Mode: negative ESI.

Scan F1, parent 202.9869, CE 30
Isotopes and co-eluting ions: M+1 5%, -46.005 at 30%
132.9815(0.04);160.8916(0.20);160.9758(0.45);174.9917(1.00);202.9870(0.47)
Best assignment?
Mass differences fit CO to 174.9917, C2H2O to 160.9758. Ranked ion formulas (unconfirmed): C5H4N2O5P- (68% of fragment height). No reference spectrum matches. Eluted at 492 s.

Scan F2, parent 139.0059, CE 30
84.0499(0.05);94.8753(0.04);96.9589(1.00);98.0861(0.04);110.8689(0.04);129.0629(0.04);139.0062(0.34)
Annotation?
Likely inorganic or metal-containing ion. Confidence 0.65. Eluted at 492 s.

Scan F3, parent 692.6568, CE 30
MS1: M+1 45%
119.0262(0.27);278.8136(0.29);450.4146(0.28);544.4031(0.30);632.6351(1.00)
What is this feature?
Ion formula probably C44H86NO4-. A better scan would help confirm this. Much of the strong signal is not assigned to this ion. Eluted at 492 s.

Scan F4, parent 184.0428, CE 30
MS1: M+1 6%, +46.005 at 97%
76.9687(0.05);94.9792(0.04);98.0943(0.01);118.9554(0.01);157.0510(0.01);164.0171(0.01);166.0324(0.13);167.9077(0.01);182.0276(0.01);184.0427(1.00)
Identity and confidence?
Mass differences fit H2O to 166.0324. No confident formula. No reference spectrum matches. Eluted at 493 s.

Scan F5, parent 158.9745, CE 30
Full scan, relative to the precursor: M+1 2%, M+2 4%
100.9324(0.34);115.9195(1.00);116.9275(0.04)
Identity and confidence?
Likely inorganic or metal-containing ion. Confidence 0.80. Eluted at 493 s.

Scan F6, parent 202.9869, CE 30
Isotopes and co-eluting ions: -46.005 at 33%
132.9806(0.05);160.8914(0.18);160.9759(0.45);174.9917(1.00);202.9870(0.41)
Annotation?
Mass differences fit CO to 174.9917, C2H2O to 160.9759. Ranked ion formulas (unconfirmed): C6H4ClN2O4- (67% of fragment height); C5H4N2O5P- (72% of fragment height). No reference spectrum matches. Eluted at 494 s.

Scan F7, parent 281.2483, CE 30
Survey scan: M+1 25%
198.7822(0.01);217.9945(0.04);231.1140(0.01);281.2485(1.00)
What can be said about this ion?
Ion formula probably C18H33O2-. Possibly formed in the source. Eluted at 495 s.

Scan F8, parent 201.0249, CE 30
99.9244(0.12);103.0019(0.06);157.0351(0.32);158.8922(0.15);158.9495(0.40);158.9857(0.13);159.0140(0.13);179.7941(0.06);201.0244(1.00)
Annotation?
Likely inorganic or metal-containing ion. Confidence 0.80. Eluted at 495 s.

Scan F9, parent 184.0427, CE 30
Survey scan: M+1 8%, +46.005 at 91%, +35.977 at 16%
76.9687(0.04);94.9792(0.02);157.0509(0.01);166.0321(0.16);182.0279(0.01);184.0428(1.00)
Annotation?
Mass differences fit H2O to 166.0321. Ranked ion formulas (unconfirmed): C5H8F2NO4- (42% of fragment height). The first would be C5H9F2NO4 as [M-H]-. Assuming C5H8F2NO4-: assigned ions: 166.0321 C5H6F2NO3-, 94.9792 CFO4-. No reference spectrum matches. Eluted at 495 s.

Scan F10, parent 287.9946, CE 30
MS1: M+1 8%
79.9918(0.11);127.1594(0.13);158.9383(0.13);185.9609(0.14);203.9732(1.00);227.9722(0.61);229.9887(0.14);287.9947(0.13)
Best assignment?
Likely inorganic or metal-containing ion. Confidence 0.80. Eluted at 495 s.

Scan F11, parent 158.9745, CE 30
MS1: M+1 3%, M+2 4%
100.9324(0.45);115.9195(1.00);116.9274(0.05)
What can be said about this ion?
Likely inorganic or metal-containing ion. Confidence 0.80. Eluted at 495 s.

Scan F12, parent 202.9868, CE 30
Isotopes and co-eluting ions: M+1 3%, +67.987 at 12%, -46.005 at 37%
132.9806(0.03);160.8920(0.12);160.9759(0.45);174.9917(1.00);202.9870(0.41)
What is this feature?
Mass differences fit CO to 174.9917, C2H2O to 160.9759. Ranked ion formulas (unconfirmed): C5H4N2O5P- (64% of fragment height). Assuming C5H4N2O5P-: fragments: 174.9917 C4H4N2O4P-, 160.9759 C3H2N2O4P-. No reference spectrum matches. Eluted at 497 s.

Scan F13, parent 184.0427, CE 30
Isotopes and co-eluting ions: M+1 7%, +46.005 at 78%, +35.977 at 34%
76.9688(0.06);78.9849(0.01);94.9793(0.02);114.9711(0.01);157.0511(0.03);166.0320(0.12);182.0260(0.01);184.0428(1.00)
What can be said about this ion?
Mass differences fit H2O to 166.0320. No confident formula. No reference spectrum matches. Eluted at 498 s.

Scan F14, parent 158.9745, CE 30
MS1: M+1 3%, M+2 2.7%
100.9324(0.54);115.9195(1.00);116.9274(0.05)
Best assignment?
Likely inorganic or metal-containing ion. Confidence 0.80. Eluted at 498 s.

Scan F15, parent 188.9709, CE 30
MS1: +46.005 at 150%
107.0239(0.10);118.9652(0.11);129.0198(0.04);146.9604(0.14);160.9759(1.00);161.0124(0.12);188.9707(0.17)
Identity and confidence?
Likely inorganic or metal-containing ion. Confidence 0.80. Eluted at 498 s.

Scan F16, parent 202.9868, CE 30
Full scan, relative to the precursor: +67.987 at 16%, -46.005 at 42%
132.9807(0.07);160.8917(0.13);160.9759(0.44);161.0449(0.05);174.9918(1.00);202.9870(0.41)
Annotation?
Mass differences fit CO to 174.9918, C2H2O to 160.9759. Ranked ion formulas (unconfirmed): C6H4ClN2O4- (71% of fragment height); C5H4N2O5P- (77% of fragment height). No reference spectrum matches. Eluted at 499 s.

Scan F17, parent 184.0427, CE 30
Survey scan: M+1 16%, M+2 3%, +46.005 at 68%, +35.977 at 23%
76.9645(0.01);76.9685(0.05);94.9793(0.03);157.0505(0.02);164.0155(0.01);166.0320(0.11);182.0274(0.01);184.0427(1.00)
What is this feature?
Mass differences fit H2O to 166.0320. No confident formula. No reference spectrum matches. Eluted at 500 s.

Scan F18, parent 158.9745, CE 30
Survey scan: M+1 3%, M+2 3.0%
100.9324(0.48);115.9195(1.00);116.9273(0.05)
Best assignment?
Likely inorganic or metal-containing ion. Confidence 0.80. Eluted at 500 s.

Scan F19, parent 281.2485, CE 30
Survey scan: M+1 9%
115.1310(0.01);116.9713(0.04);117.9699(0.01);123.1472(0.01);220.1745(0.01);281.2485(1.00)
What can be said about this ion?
Ion formula probably C18H33O2-. Possibly formed in the source. Eluted at 500 s.

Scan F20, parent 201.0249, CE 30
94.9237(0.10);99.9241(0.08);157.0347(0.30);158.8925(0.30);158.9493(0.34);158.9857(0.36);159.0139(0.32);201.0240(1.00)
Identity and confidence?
Likely inorganic or metal-containing ion. Confidence 0.80. Eluted at 501 s.

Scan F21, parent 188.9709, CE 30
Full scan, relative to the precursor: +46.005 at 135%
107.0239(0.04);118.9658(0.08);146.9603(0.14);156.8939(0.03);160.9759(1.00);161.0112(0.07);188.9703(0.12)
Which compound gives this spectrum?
Likely inorganic or metal-containing ion. Confidence 0.80. Eluted at 502 s.

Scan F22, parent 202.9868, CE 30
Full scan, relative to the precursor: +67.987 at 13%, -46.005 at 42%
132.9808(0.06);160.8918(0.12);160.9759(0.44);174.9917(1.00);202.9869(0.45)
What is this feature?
Mass differences fit CO to 174.9917, C2H2O to 160.9759. Ranked ion formulas (unconfirmed): C6H4ClN2O4- (73% of fragment height). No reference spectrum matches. Eluted at 502 s.

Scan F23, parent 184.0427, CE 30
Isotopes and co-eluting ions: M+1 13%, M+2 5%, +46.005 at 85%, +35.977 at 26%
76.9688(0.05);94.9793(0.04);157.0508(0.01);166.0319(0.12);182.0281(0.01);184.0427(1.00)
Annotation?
Mass differences fit H2O to 166.0319. No confident formula. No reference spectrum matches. Eluted at 502 s.

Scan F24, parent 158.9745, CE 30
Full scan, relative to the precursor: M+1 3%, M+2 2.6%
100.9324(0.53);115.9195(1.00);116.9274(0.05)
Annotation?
Likely inorganic or metal-containing ion. Confidence 0.80. Eluted at 502 s.

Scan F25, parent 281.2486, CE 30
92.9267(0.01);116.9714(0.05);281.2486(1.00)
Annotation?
Ion formula probably C18H33O2-. Possibly formed in the source. Eluted at 503 s.

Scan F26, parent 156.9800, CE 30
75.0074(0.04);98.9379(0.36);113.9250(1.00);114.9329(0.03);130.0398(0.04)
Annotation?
Likely inorganic or metal-containing ion. Confidence 0.80. The spectrum may be mixed. Eluted at 504 s.

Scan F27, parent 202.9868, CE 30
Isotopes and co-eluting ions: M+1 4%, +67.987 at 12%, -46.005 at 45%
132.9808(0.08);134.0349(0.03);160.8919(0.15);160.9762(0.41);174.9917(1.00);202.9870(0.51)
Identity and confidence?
Mass differences fit CO to 174.9917, C2H2O to 160.9762. Ranked ion formulas (unconfirmed): C5H4N2O5P- (69% of fragment height). Assuming C5H4N2O5P-: assigned ions: 174.9917 C4H4N2O4P-, 160.9762 C3H2N2O4P-, 132.9808 C2H2N2O3P-. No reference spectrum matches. Eluted at 504 s.

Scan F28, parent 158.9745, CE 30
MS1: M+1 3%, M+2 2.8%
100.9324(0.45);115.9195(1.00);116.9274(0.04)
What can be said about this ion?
Likely inorganic or metal-containing ion. Confidence 0.80. Eluted at 505 s.

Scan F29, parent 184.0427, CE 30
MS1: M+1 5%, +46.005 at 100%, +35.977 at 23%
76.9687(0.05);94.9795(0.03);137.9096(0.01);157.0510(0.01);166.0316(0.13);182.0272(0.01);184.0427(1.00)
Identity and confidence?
Mass differences fit H2O to 166.0316. No confident formula. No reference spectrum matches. Eluted at 505 s.

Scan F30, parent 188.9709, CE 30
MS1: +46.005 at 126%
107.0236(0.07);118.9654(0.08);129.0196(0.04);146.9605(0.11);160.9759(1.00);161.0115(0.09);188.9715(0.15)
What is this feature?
Likely inorganic or metal-containing ion. Confidence 0.80. Eluted at 505 s.

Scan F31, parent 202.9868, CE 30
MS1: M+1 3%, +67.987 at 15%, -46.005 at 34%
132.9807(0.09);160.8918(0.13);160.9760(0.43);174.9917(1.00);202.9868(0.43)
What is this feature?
Mass differences fit CO to 174.9917, C2H2O to 160.9760. Ranked ion formulas (unconfirmed): C5H4N2O5P- (65% of fragment height). Assuming C5H4N2O5P-: fragments: 174.9917 C4H4N2O4P-, 160.9760 C3H2N2O4P-, 132.9807 C2H2N2O3P-. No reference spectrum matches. Eluted at 507 s.

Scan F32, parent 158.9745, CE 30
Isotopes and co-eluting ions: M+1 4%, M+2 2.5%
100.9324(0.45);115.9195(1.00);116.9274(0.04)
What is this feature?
Likely inorganic or metal-containing ion. Confidence 0.80. Eluted at 507 s.

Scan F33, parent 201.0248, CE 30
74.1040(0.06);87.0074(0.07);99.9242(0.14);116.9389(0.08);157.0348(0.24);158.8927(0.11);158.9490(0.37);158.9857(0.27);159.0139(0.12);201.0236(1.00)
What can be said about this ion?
Likely inorganic or metal-containing ion. Confidence 0.80. Eluted at 507 s.

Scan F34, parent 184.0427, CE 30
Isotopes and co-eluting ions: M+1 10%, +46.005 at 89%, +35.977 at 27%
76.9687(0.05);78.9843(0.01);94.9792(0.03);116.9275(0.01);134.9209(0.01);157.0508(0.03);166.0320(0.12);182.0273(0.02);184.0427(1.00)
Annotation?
Mass differences fit H2O to 166.0320. No confident formula. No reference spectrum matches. Eluted at 508 s.

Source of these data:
Species: Homo sapiens
Mass spectrometer: Thermo Q Exactive HF hybrid Orbitrap
Study design: Human iPSC-derived cardiomyocytes with HADHA mutation or knockout were compared with wild type after fatty acid supplementation. Untargeted lipidomics was used to study fatty acid oxidation defects and cardiolipin remodeling.
Sample metadata: method: reversed phase C18, negative mode; time: 6 days; material: iPSC-derived cardiomyocytes; mass range: lowmz; genotype: HADHA knockout; treatment: fatty acid supplementation
Study: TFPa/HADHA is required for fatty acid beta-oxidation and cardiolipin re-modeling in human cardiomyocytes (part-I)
